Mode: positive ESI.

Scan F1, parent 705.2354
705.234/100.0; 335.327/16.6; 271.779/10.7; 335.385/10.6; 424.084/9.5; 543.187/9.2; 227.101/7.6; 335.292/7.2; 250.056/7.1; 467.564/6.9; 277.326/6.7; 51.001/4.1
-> Composition C32H42NaO16+; not identified further. Another ion of the same compound would help confirm this. Elutes at 3.3 min.

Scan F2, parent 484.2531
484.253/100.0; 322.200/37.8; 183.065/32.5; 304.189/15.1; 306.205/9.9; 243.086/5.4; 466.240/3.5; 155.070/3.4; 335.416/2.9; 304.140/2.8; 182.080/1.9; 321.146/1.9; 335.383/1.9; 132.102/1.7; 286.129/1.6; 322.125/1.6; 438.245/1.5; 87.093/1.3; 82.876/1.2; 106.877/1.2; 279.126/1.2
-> Ion C24H38NO9+, likely [M+H]+ of C24H37NO9; structure open. A better scan would help confirm this. Elutes at 1.9 min.
Peaks: m/z 484.253 C24H38NO9+ (precursor); m/z 322.200 C18H28NO4+ loss of C6H10O5; m/z 304.189 C18H26NO3+ loss of C6H12O6; m/z 304.140 C13H22NO7+ loss of C11H16O2; m/z 286.129 C13H20NO6+ loss of C11H18O3; m/z 243.086 C11H15O6+; m/z 183.065 C9H11O4+; m/z 182.080 C9H12NO3+; m/z 155.070 C8H11O3+; m/z 132.102 C6H14NO2+

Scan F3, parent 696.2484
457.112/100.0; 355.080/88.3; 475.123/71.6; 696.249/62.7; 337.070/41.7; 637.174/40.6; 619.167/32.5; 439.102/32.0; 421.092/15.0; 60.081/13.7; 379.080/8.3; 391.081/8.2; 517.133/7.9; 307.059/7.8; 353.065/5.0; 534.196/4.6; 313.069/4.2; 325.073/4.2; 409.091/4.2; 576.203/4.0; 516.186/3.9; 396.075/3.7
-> Precursor loses C3H9N to 637.174. By mass alone: 60.081 C3H10N+. Elutes at 1.9 min.

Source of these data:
Source: Celtis occidentalis
Instrument: Orbitrap Fusion
Material: leaf
Setting: botanical garden, adult live plants
Dataset: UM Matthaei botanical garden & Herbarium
